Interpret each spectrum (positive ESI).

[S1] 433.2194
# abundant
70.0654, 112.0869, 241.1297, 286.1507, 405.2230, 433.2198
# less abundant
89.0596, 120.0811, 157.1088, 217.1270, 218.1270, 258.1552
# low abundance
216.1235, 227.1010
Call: Small ions: 120.0811 C8H10N+, 112.0869 C5H10N3+, 89.0596 C4H9O2+, 70.0654 C4H8N+. Commonly read as 70.0654 (proline immonium), though other structures fit. No confident formula. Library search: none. Elutes at 188 s.

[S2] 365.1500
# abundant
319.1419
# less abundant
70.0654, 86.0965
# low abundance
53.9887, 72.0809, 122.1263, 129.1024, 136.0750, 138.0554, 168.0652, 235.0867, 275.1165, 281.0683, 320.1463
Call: Small ions: 168.0652 C8H10NO3+, 138.0554 C7H8NO2+, 129.1024 C6H13N2O+, 86.0965 C5H12N+, 72.0809 C4H10N+, 70.0654 C4H8N+. Commonly read as 70.0654 (proline immonium), though other structures fit. No confident formula. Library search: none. Elutes at 169 s.

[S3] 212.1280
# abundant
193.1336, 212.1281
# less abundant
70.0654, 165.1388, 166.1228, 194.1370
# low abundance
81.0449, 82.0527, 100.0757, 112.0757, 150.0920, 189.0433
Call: Ion formula C11H18NO3+; adduct and structure open. A better scan would help confirm this. Elutes at 122 s.

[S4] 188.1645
# abundant
142.1592 [C9H20N+]
# less abundant
87.0439 [C4H7O2+]
# low abundance
50.0011, 60.9332, 69.0705 [C5H9+], 73.0647 [C4H9O+], 83.0855 [C6H11+], 88.0215, 146.8098
Call: [M+H]+ of C10H21NO2; best candidate, uncertain: 2-Aminodecanoic acid, CCCCCCCCC(N)C(=O)O. Elutes at 210 s.
Structure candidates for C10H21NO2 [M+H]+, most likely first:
2-Aminodecanoic acid, CCCCCCCCC(N)C(=O)O, p=65%
2-amino-8-methylnonanoic acid, CC(C)CCCCCC(N)C(=O)O, p=3%
something else, p=32%

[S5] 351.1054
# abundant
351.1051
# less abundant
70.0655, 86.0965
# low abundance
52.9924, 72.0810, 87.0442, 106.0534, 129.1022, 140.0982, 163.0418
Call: Small ions: 129.1022 C6H13N2O+, 87.0442 C4H7O2+, 86.0965 C5H12N+, 72.0810 C4H10N+, 70.0655 C4H8N+. Commonly read as 86.0965 (leucine or isoleucine immonium), 70.0655 (proline immonium), though other structures fit. No confident formula. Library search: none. Elutes at 139 s.

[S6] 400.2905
# abundant
89.0598 [C4H9O2+], 133.0860 [C6H13O3+]
# less abundant
59.0496 [C3H7O+], 70.0653, 86.0965, 103.0751 [C5H11O2+], 147.1015 [C7H15O3+], 355.2337 [C16H35O8+]
# low abundance
72.0811, 177.1115 [C8H17O4+], 196.0599, 203.9859
Call: Ion formula probably C18H42NO8+. Elutes at 170 s.

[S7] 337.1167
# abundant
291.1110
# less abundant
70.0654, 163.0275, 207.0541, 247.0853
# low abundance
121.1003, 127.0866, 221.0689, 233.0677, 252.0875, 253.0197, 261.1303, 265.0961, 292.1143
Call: Mass differences fit CH2O2 to 291.1110. Small ions: 70.0654 C4H8N+. Commonly read as 70.0654 (proline immonium), though other structures fit. No confident formula. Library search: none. Elutes at 117 s.

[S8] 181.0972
# abundant
135.0916 [C8H11N2+], 163.0868 [C9H11N2O+], 176.9806, 181.0979 [C9H13N2O2+ precursor]
# low abundance
51.0206, 65.0181, 70.0961, 107.0857 [C8H11+], 123.0804 [C8H11O+], 135.0813, 148.9978, 163.0748, 164.0712 [C9H10NO2+]
Call: Ion formula C9H13N2O2+; adduct and structure open. A better scan would help confirm this. Elutes at 132 s.

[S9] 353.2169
# abundant
87.0441 [C4H7O2+]
# less abundant
89.0597 [C4H9O2+], 101.0597 [C5H9O2+]
# low abundance
59.0496 [C3H7O+], 70.0654, 91.9131, 103.0754 [C5H11O2+], 131.0703
Call: Ion C16H33O8+, likely [M+H]+ of C16H32O8; structure open. Elutes at 197 s.
Structure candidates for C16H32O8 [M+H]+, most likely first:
CCOCCOCCOCCOCCOCCOCCOC(C)=O, p=12%
CCOCCOCCOCCOCCOCCOCCC(=O)OC, p=6%
1,4,7,10,13,16,19,22-octaoxacyclotetracosane, C1COCCOCCOCCOCCOCCOCCOCCO1, p=6%
CCOC(=O)CCOCCOCCOCCOCCOCCOC, p=4%
something else, p=72%

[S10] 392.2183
# abundant
70.0654 [C4H8N+], 86.0966 [C5H12N+], 116.0706 [C5H10NO2+], 136.0759 [C8H10NO+]
# less abundant
120.0807 [C8H10N+], 231.1132 [C13H15N2O2+], 249.1229 [C13H17N2O3+], 249.1594 [C14H21N2O2+]
# low abundance
84.0445 [C4H6NO+], 84.0805 [C5H10N+], 102.0551 [C4H8NO2+], 110.0710, 248.9234, 277.1551
Call: Tentatively Tyr-Ile-Pro, CCC(C)C(NC(=O)C(N)Cc1ccc(O)cc1)C(=O)N1CCCC1C(=O)O or a related isomer (C20H29N3O5, [M+H]+). Class: Carboxylic acids and derivatives. Elutes at 143 s.

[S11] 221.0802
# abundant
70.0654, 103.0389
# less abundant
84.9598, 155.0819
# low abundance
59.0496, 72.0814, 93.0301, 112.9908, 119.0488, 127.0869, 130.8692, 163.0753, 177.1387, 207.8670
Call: Small ions: 155.0819 C7H11N2O2+, 127.0869 C6H11N2O+, 103.0389 C4H7O3+, 70.0654 C4H8N+, 59.0496 C3H7O+. Commonly read as 70.0654 (proline immonium), though other structures fit. No confident formula. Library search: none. Elutes at 63 s.

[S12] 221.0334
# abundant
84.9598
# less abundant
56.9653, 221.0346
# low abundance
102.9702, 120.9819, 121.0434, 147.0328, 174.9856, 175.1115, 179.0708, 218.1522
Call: Likely inorganic or metal-containing ion. Elutes at 45 s.

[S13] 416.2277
# abundant
123.1167 [C9H15+], 202.1072 [C9H16NO4+], 416.2280 [C20H34NO8+ precursor]
# less abundant
70.0654 [C4H8N+], 84.0808 [C5H10N+], 86.0965 [C5H12N+], 99.0441 [C5H7O2+], 129.1024, 145.0493 [C6H9O4+], 216.1230 [C10H18NO4+]
# low abundance
72.0809 [C4H10N+], 81.0700 [C6H9+], 89.0598 [C4H9O2+], 133.0855 [C6H13O3+]
Call: Ion C20H34NO8+, likely [M+H]+ of C20H33NO8; structure open. A better scan would help confirm this. Elutes at 161 s.

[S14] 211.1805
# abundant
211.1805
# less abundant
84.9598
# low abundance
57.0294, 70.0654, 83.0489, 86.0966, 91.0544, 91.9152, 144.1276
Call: Ion formula probably C12H23N2O+. Elutes at 151 s.

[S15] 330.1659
# abundant
86.0965 [C5H12N+], 89.0598 [C4H9O2+], 132.1020 [C6H14NO2+]
# less abundant
70.0653 [C4H8N+], 90.0630, 126.0550 [C6H8NO2+], 128.1071 [C7H14NO+], 133.0858 [C6H13O3+], 171.0762 [C7H11N2O3+], 186.1122 [C9H16NO3+]
# low abundance
60.0448 [C2H6NO+], 84.0447 [C4H6NO+], 134.0890, 142.1226 [C8H16NO+]
Call: Ion C14H24N3O6+, likely [M+H]+ of C14H23N3O6; structure open. Class: Carboxylic acids and derivatives. Elutes at 136 s.
Structure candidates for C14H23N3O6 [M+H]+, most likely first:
CC(C)CC(NC(=O)C(CO)NC(=O)C1CCC(=O)N1)C(=O)O (in silico), p=7%
CCC(C)C(NC(=O)C(CO)NC(=O)C1CCC(=O)N1)C(=O)O (in silico), p=7%
something else, p=86%

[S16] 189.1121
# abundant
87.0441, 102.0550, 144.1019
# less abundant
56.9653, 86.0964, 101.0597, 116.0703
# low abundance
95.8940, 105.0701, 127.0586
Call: Small ions: 144.1019 C7H14NO2+, 116.0703 C5H10NO2+, 101.0597 C5H9O2+, 87.0441 C4H7O2+, 86.0964 C5H12N+. Commonly read as 86.0964 (leucine or isoleucine immonium), though other structures fit. No confident formula. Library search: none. Elutes at 44 s.

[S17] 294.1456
# abundant
83.0605 [C4H7N2+], 84.0445 [C4H6NO+], 120.0809 [C8H10N+], 166.0863 [C9H12NO2+], 231.1128 [C13H15N2O2+], 276.1341 [C14H18N3O3+], 277.1164
# less abundant
101.0710 [C4H9N2O+], 132.0806 [C9H10N+], 230.1288 [C13H16N3O+], 248.1283
# low abundance
121.0840, 145.0739, 186.0909 [C12H12NO+]
Call: Tentatively Gln-Phe, NC(=O)CCC(N)C(=O)NC(Cc1ccccc1)C(=O)O or a related isomer (C14H19N3O4, [M+H]+). Class: Carboxylic acids and derivatives. Elutes at 51 s.
Structure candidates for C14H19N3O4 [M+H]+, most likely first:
Gln-Phe, NC(=O)CCC(N)C(=O)NC(Cc1ccccc1)C(=O)O, p=69%
something else, p=31%

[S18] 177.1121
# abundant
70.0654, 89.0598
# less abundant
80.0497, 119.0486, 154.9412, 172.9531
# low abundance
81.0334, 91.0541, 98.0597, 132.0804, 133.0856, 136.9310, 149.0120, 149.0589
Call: The ion at 89.0598 would be the monomer if this is a proton-bound dimer. Small ions: 133.0856 C6H13O3+, 132.0804 C9H10N+, 89.0598 C4H9O2+, 80.0497 C5H6N+, 70.0654 C4H8N+. Commonly read as 89.0598 (polyethylene glycol unit), 70.0654 (proline immonium), though other structures fit. No confident formula. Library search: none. Elutes at 32 s.

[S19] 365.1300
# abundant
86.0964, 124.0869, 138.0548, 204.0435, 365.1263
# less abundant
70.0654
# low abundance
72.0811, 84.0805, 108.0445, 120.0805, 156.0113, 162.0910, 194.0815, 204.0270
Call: Small ions: 138.0548 C7H8NO2+, 124.0869 C6H10N3+, 120.0805 C8H10N+, 108.0445 C6H6NO+, 86.0964 C5H12N+, 84.0805 C5H10N+, 72.0811 C4H10N+, 70.0654 C4H8N+. Commonly read as 86.0964 (leucine or isoleucine immonium), 70.0654 (proline immonium), though other structures fit. No confident formula. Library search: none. Elutes at 173 s.

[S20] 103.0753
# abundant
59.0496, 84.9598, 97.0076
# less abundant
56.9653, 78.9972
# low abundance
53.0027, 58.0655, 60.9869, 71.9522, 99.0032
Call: Ion formula C5H11O2+; adduct and structure open. Much of the strong signal is not assigned to this ion. Elutes at 124 s.

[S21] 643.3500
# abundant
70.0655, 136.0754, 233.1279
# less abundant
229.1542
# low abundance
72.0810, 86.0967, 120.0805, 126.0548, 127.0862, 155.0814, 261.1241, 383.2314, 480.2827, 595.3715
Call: Small ions: 136.0754 C8H10NO+, 126.0548 C6H8NO2+, 86.0967 C5H12N+, 72.0810 C4H10N+, 70.0655 C4H8N+. Commonly read as 136.0754 (tyrosine immonium), 70.0655 (proline immonium), though other structures fit. Formula candidates: C40H48N2NaO4+ (96% of fragment height). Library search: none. Elutes at 177 s.

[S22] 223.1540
# abundant
59.0496 [C3H7O+], 89.0596 [C4H9O2+], 103.0754 [C5H11O2+]
# low abundance
84.9599, 147.1016, 176.9801, 178.0856, 199.9966, 204.8626
Call: [M+H]+ of C10H22O5; probably Tetraglyme, COCCOCCOCCOCCOC or a near isomer. Class: Organooxygen compounds. Elutes at 165 s.
Structure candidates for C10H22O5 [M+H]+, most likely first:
Tetraglyme, COCCOCCOCCOCCOC, p=20%
CC(O)COC(C)COCCOCCO (in silico), p=4%
something else, p=76%

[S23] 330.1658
# abundant
70.0654 [C4H8N+], 116.0706 [C5H10NO2+], 187.1081 [C8H15N2O3+]
# less abundant
72.0811 [C4H10N+], 86.0967 [C5H12N+]
# low abundance
84.0809, 110.0715 [C5H8N3+], 124.1063, 127.0860 [C6H11N2O+], 142.0866, 185.0910, 197.2404, 210.1936, 303.0578
Call: Tentatively Asp-Val-Pro, CC(C)C(NC(=O)C(N)CC(=O)O)C(=O)N1CCCC1C(=O)O or a related isomer (C14H23N3O6, [M+H]+). Elutes at 35 s.
Structure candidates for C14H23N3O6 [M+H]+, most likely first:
Asp-Val-Pro, CC(C)C(NC(=O)C(N)CC(=O)O)C(=O)N1CCCC1C(=O)O, p=67%
something else, p=33%

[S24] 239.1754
# abundant
221.1647 [C13H21N2O+], 239.1753 [C13H23N2O2+ precursor]
# less abundant
217.0746
# low abundance
72.0810 [C4H10N+], 77.8878, 89.0596, 193.1696, 199.0637, 222.1686, 235.0856
Call: Ion C13H23N2O2+, likely [M+H]+ of C13H22N2O2; structure open. Elutes at 167 s.
Structure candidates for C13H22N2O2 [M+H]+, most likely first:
10-(1H-imidazol-5-yl)decanoic acid, O=C(O)CCCCCCCCCc1cnc[nH]1, p=24%
9-(1-methylimidazol-2-yl)nonanoic acid, Cn1ccnc1CCCCCCCCC(=O)O, p=3%
something else, p=73%

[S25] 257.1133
# abundant
110.0713, 136.0757 [C8H10NO+], 138.0660, 257.1134 [C11H17N2O5+ precursor]
# less abundant
70.0655 [C4H8N+], 84.0808 [C5H10N+], 119.0492 [C8H7O+], 124.0684, 125.0711 [C6H9N2O+], 165.0545 [C9H9O3+], 182.0805 [C9H12NO3+], 239.1028 [C11H15N2O4+], 239.1392, 240.0868 [C11H14NO5+]
Call: Ion formula probably C11H17N2O5+. Elutes at 24 s.
Structure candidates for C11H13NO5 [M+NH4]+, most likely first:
O=C(CO)NC(Cc1ccc(O)cc1)C(=O)O, p=26%
something else, p=74%

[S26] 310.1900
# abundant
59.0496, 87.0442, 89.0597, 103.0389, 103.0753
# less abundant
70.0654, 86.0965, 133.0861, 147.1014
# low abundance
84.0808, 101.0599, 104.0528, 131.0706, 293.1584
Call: Small ions: 147.1014 C7H15O3+, 133.0861 C6H13O3+, 131.0706 C6H11O3+, 103.0753 C5H11O2+, 103.0389 C4H7O3+, 101.0599 C5H9O2+, 89.0597 C4H9O2+, 87.0442 C4H7O2+, 86.0965 C5H12N+, 84.0808 C5H10N+, 70.0654 C4H8N+, 59.0496 C3H7O+. Commonly read as 133.0861 (polyethylene glycol unit), 89.0597 (polyethylene glycol unit), 86.0965 (leucine or isoleucine immonium), though other structures fit. No confident formula. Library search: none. Elutes at 165 s.

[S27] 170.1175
# abundant
55.0547 [C4H7+], 72.0447 [C3H6NO+], 83.0854 [C6H11+], 89.0709, 97.1012 [C7H13+], 107.0855 [C8H11+], 124.1123 [C8H14N+], 125.0962 [C8H13O+], 128.9508, 135.0802 [C9H11O+], 146.9613, 170.1172 [C9H16NO2+ precursor]
# less abundant
79.0545 [C6H7+], 81.0699 [C6H9+]
Call: Ion formula probably C9H16NO2+. Elutes at 155 s.

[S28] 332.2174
# abundant
86.0965 [C5H12N+], 199.1803 [C11H23N2O+]
# less abundant
227.1759 [C12H23N2O2+]
# low abundance
70.0654 [C4H8N+], 87.0996, 200.1836
Call: Ion C15H30N3O5+, likely [M+H]+ of C15H29N3O5; structure open. Elutes at 59 s.
Structure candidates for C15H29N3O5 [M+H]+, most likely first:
Ile-Ile-Ser, CCC(C)C(N)C(=O)NC(C(=O)NC(CO)C(=O)O)C(C)CC, p=9%
Ile-Leu-Ser, CCC(C)C(N)C(=O)NC(CC(C)C)C(=O)NC(CO)C(=O)O, p=8%
Leu-Ile-Ser, CCC(C)C(NC(=O)C(N)CC(C)C)C(=O)NC(CO)C(=O)O, p=7%
Leu-Leu-Ser, CC(C)CC(N)C(=O)NC(CC(C)C)C(=O)NC(CO)C(=O)O, p=5%
something else, p=71%

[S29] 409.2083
# abundant
70.0654 [C4H8N+], 86.0965 [C5H12N+], 136.0757 [C8H10NO+], 233.0916 [C12H13N2O3+], 250.1186 [C12H16N3O3+]
# less abundant
84.0445 [C4H6NO+], 129.1022 [C6H13N2O+], 132.1019 [C6H14NO2+], 146.0601 [C9H8NO+], 188.0707 [C11H10NO2+], 191.0813 [C10H11N2O2+]
# low abundance
127.0863 [C6H11N2O+], 205.0972 [C11H13N2O2+], 278.1122
Call: Tentatively Asn-Tyr-Ile, CCC(C)C(NC(=O)C(Cc1ccc(O)cc1)NC(=O)C(N)CC(N)=O)C(=O)O or a related isomer (C19H28N4O6, [M+H]+). Elutes at 147 s.
Structure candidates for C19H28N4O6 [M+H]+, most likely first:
Asn-Tyr-Leu, CC(C)CC(NC(=O)C(Cc1ccc(O)cc1)NC(=O)C(N)CC(N)=O)C(=O)O, p=7%
Asn-Tyr-Ile, CCC(C)C(NC(=O)C(Cc1ccc(O)cc1)NC(=O)C(N)CC(N)=O)C(=O)O, p=4%
something else, p=89%

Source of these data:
Organism or sample type: Homo sapiens
Instrument: Q Exactive
Study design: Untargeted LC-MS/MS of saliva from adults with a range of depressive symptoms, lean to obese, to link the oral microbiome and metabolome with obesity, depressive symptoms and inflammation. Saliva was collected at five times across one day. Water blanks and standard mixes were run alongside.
Extract: 80% methanol
Time: 12:00 h
Material: saliva
Title: SEED - Saliva Dataset
